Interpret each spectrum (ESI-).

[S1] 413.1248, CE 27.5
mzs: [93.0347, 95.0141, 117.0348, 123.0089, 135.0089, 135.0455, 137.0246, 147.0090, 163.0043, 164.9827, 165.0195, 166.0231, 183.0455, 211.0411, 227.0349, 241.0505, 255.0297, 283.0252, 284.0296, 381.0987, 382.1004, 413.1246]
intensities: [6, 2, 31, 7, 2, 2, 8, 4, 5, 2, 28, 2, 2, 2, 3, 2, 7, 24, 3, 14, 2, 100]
assignment: ["C6H5O-", "C5H3O2-", "C8H5O-", null, null, "C8H7O2-", "C7H5O3-", null, null, null, "C8H5O4-", null, "C12H7O2-", "C13H7O3-", "C13H7O4- loss of C9H14O4", "C14H9O4- loss of C8H12O4", null, null, null, "C21H17O7- loss of CH4O", null, "C22H21O8- precursor"]
ID: Ion formula probably C22H21O8-. Estimated probability 0.83.

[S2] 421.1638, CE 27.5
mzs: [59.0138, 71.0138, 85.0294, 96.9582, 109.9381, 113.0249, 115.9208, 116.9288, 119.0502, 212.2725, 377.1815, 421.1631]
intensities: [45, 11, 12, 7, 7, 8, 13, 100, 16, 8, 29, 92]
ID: Low-mass fragments fit 113.0249 C5H5O3-, 85.0294 C4H5O2-, 71.0138 C3H3O2-, 59.0138 C2H3O2-.

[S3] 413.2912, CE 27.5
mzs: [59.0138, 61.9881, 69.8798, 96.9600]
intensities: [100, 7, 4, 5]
assignment: ["C2H3O2-", null, null, null]
ID: C23H41O6-; most likely C23H42O6 as [M-H]-. No structure assigned. Estimated probability 0.82.

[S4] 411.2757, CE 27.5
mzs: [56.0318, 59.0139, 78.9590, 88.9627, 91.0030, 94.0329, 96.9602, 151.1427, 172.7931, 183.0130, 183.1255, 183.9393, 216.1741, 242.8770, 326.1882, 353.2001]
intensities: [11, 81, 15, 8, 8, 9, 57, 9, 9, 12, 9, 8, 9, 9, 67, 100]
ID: Ion formula probably C23H39O6-.

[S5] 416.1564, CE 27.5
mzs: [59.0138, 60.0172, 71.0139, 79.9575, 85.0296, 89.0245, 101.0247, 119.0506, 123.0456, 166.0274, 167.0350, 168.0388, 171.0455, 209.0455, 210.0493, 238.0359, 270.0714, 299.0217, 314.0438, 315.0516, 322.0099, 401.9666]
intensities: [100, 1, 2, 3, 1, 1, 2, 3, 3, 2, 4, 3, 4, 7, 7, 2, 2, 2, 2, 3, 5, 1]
assignment: ["C2H3O2-", null, null, null, null, null, null, null, null, null, "C8H7O4-", null, "C11H7O2-", "C10H9O5-", null, null, null, null, null, null, null, null]
ID: Ion formula probably C18H26NO10-. Estimated probability 0.78.

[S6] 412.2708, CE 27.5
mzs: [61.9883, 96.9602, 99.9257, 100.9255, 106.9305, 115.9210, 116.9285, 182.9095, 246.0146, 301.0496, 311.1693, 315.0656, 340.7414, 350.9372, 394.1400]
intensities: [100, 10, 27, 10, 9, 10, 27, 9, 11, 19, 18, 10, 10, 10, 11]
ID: Ion formula probably C22H38NO6-. Some main peaks are unassigned, so the spectrum may be mixed.

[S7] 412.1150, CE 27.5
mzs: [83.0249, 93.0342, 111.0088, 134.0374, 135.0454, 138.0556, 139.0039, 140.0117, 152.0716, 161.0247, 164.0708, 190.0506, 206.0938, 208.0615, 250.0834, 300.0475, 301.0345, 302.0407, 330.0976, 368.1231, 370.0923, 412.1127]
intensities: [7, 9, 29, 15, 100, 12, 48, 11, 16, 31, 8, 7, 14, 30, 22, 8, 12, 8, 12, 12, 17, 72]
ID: Low-mass fragments fit 152.0716 C8H10NO2-, 111.0088 C5H3O3-, 83.0249 C3H3N2O-.

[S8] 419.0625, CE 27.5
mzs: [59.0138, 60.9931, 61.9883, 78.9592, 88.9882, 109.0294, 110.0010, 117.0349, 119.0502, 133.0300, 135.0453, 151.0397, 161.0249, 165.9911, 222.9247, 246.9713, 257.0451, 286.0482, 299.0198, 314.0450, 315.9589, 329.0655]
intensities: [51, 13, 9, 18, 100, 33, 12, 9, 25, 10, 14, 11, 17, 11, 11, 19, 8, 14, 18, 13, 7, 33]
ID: Low-mass fragments fit 109.0294 C6H5O2-, 59.0138 C2H3O2-.

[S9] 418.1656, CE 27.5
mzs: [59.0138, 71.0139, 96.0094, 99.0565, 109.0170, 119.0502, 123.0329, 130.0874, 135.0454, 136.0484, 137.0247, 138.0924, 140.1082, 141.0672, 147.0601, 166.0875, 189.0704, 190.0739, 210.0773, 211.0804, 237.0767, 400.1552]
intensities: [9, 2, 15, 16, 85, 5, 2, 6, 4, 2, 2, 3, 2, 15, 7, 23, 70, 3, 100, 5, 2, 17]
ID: Neutral losses: H2O to 400.1552. Formula candidates: C17H28N3O7S-, score 0.76. If right, neutral C17H29N3O7S, [M-H]-. Under C17H28N3O7S-: assigned ions: 400.1552 C17H26N3O6S-, 210.0773 C10H12NO4-, 166.0875 C9H12NO2-, 147.0601 C5H11N2OS-, 141.0672 C6H9N2O2-, 135.0454 C8H7O2-, 130.0874 C6H12NO2-, 119.0502 C8H7O-, 99.0565 C4H7N2O-, 96.0094 C4H2NO2-, 59.0138 C2H3O2-.

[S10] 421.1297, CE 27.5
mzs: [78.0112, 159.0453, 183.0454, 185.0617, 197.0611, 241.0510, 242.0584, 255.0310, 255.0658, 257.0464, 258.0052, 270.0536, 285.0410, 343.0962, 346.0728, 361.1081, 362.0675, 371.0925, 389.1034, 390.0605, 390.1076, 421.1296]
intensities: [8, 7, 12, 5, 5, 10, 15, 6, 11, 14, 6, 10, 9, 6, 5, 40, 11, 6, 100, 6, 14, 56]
assignment: [null, "C10H7O2-", "C12H7O2-", "C12H9O2-", "C13H9O2-", "C14H9O4- loss of C10H12O3", "C14H10O4-•", null, "C15H11O4- loss of C9H10O3", "C14H9O5- loss of C10H12O2", null, "C15H10O5-•", "C15H9O6- loss of C9H12O", null, null, "C22H17O5- loss of C2H4O2", null, "C23H15O5- loss of CH6O2", "C23H17O6- loss of CH4O", null, null, "C24H21O7- precursor"]
ID: Ion formula probably C24H21O7-. Estimated probability 0.78.

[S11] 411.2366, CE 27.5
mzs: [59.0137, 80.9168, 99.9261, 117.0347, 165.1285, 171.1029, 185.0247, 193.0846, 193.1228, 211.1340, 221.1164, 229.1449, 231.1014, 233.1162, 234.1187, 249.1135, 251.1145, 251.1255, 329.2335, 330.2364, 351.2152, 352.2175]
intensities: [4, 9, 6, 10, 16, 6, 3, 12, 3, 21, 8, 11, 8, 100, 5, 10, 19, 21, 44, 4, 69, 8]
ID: Neutral losses: C2H4O2 to 351.2152. Low-mass fragments fit 171.1029 C9H15O3-, 165.1285 C11H17O-.

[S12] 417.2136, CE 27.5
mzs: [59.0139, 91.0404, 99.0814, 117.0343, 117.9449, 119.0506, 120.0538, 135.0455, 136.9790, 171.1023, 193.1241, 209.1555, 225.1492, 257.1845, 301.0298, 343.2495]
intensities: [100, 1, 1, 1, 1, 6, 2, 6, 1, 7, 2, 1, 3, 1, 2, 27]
assignment: ["C2H3O2-", null, null, null, null, "C8H7O-", null, "C8H7O2-", null, "C9H15O3-", null, null, null, null, null, null]
ID: Ion formula probably C20H33O9-. Estimated probability 0.53.

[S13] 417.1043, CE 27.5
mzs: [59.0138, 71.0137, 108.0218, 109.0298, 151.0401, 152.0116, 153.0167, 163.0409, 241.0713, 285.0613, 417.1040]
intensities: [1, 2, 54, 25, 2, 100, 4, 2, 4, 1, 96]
assignment: [null, null, "C6H4O2-•", "C6H5O2-", null, "C7H4O4-•", null, null, null, null, "C17H21O12- precursor"]
ID: Tentatively O=C(O)c1cc(OC2OCC(O)C(O)C2OC2OCC(O)(CO)C2O)ccc1O or a related isomer (C17H22O12, [M-H]-). Class: Organooxygen compounds. Estimated probability 0.52.
Chance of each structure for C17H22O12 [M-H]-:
O=C(O)c1cc(OC2OCC(O)C(O)C2OC2OCC(O)(CO)C2O)ccc1O 0.30
not listed 0.70

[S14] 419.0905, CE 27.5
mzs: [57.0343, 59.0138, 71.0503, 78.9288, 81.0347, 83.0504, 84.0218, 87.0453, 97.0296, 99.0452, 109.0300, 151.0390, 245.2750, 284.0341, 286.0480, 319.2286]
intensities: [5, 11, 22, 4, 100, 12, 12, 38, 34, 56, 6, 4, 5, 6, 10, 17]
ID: Formula candidates: C21H20ClO7-, score 0.56. Under C21H20ClO7-: peaks explained: 109.0300 C6H5O2-, 99.0452 C5H7O2-, 97.0296 C5H5O2-, 87.0453 C4H7O2-, 83.0504 C5H7O-, 81.0347 C5H5O-, 71.0503 C4H7O-, 59.0138 C2H3O2-, 57.0343 C3H5O-.

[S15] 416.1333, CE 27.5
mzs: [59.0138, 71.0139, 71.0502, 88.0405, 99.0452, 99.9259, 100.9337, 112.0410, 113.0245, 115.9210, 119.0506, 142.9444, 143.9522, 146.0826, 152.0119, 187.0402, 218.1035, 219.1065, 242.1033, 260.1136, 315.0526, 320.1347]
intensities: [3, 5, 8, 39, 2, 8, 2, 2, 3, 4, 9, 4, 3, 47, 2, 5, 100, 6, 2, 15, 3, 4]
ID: Formula candidates: C14H27NO11P-, score 0.80. Under C14H27NO11P-: fragment formulas: 260.1136 C11H18NO6-, 218.1035 C9H16NO5-, 187.0402 C11H7O3-, 146.0826 C6H12NO3-, 119.0506 C8H7O-, 88.0405 C3H6NO2-, 71.0502 C4H7O-, 71.0139 C3H3O2-.

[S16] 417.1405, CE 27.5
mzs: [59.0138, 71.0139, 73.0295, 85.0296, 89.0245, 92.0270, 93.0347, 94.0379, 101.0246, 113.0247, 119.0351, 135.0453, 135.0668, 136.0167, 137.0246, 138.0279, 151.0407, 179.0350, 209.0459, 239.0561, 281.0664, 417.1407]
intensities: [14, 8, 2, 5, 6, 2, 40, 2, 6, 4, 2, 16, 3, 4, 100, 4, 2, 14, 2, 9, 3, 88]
assignment: ["C2H3O2-", "C3H3O2-", null, "C4H5O2-", "C3H5O3-", null, "C6H5O-", null, "C4H5O3-", null, null, "C8H7O2-", null, null, "C7H5O3-", null, null, "C9H7O4-", null, "C11H11O6- loss of C7H14O5", null, "C18H25O11- precursor"]
ID: Tentatively CC(O)(COC1OC(COC(=O)c2ccc(O)cc2)C(O)C(O)C1O)C(O)CO or a related isomer (C18H26O11, [M-H]-). Class: Fatty Acyls. Estimated probability 0.52.
Chance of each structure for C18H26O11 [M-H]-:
CC(O)(COC1OC(COC(=O)c2ccc(O)cc2)C(O)C(O)C1O)C(O)CO 0.41
not listed 0.59

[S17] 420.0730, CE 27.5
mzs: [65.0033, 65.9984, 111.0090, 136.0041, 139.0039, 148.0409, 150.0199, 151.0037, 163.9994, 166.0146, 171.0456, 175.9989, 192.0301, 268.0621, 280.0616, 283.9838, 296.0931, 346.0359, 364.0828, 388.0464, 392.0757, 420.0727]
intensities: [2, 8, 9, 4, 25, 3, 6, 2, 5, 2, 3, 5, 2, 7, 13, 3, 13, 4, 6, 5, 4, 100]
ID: Neutral losses: CH4O to 388.0464. Formula candidates: C22H14NO8-, score 0.87. If right, neutral C22H15NO8, [M-H]-. Under C22H14NO8-: assigned ions: 364.0828 C20H14NO6-, 280.0616 C16H10NO4-, 268.0621 C15H10NO4-, 192.0301 C9H6NO4-, 171.0456 C11H7O2-, 166.0146 C7H4NO4-, 150.0199 C7H4NO3-, 148.0409 C8H6NO2-, 111.0090 C5H3O3-, 65.9984 C3NO-, 65.0033 C4HO-.

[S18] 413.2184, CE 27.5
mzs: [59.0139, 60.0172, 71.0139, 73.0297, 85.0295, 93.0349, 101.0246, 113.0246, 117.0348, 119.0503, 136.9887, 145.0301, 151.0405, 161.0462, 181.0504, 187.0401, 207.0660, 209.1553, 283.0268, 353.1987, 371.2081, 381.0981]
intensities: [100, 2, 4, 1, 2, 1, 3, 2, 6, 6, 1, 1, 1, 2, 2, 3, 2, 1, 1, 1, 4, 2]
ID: Formula candidates: C21H33O8-, score 0.85. If right, neutral C21H34O8, [M-H]-. Under C21H33O8-: fragment formulas: 119.0503 C8H7O-, 117.0348 C8H5O-, 59.0139 C2H3O2-.

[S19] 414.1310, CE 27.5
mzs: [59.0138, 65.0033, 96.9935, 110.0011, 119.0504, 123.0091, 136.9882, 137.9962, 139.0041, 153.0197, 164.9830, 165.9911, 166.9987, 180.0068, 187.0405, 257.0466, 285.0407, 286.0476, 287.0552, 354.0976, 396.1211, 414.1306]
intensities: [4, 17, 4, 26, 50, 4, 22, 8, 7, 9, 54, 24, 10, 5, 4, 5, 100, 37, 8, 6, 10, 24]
assignment: ["C2H3O2-", "C4HO-", "C4HO3-", null, "C8H7O-", null, null, null, null, "C7H5O4-", null, null, null, null, "C11H7O3-", "C14H9O5- loss of C6H11N3O2", "C15H9O6- loss of C5H11N3O", "C13H8N3O5- loss of C7H12O2", null, "C19H16NO6- loss of CH4N2O", "C20H18N3O6- loss of H2O", "C20H20N3O7- precursor"]
ID: C20H20N3O7-; most likely C20H21N3O7 as [M-H]-. No structure assigned. Estimated probability 0.84.

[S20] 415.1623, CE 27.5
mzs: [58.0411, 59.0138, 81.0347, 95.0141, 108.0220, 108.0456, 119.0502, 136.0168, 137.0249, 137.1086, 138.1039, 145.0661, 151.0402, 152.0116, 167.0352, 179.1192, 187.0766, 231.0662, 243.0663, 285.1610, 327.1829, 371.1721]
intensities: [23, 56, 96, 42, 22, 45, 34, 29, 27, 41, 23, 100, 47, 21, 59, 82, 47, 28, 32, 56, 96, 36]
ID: Neutral losses: CO2 to 371.1721. Formula candidates: C20H23N4O6-, score 0.67. If right, neutral C20H24N4O6, [M-H]-. Under C20H23N4O6-: fragment formulas: 371.1721 C19H23N4O4-, 327.1829 C18H23N4O2-, 285.1610 C17H21N2O2-, 243.0663 C14H11O4-, 231.0662 C13H11O4-, 187.0766 C12H11O2-, 179.1192 C10H15N2O-, 167.0352 C8H7O4-, 151.0402 C8H7O3-, 145.0661 C10H9O-, 138.1039 C7H12N3-, 137.1086 C8H13N2-, 137.0249 C7H5O3-, 119.0502 C8H7O-, 108.0456 C6H6NO-, 95.0141 C5H3O2-, 81.0347 C5H5O-, 59.0138 C2H3O2-.

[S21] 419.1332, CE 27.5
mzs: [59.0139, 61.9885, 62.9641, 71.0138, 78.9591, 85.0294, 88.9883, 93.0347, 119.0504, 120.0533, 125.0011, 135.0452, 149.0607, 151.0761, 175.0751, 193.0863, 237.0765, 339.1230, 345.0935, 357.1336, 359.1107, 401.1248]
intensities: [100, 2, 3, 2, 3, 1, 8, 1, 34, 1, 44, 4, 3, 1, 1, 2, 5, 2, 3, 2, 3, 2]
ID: Formula candidates: C14H28O12P-, score 0.78. Under C14H28O12P-: fragments: 237.0765 C12H13O5-, 135.0452 C8H7O2-, 125.0011 C2H6O4P-, 119.0504 C8H7O-, 88.9883 C2HO4-, 59.0139 C2H3O2-.

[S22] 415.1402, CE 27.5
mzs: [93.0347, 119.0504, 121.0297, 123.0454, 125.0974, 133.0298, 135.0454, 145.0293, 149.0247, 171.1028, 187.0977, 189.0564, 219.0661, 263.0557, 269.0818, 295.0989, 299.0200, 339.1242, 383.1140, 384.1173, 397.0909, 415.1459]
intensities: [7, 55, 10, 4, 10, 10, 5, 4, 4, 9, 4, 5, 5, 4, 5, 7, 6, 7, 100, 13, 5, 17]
assignment: ["C6H5O-", "C8H7O-", "C7H5O2-", "C7H7O2-", "C8H13O-", "C8H5O2-", "C8H7O2-", "C9H5O2-", "C8H5O3-", "C9H15O3-", "C9H15O4-", "C11H9O3-", "C12H11O4- loss of C10H12O4", "C13H11O6- loss of C9H12O2", "C16H13O4- loss of C6H10O4", "C18H15O4- loss of C4H8O4", null, "C20H19O5- loss of C2H4O3", "C21H19O7- loss of CH4O", null, null, null]
ID: Ion formula probably C22H23O8-. Estimated probability 0.60.

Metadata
Species named by the depositors: Scutellaria barbata
Instrument: Q Exactive
Dataset: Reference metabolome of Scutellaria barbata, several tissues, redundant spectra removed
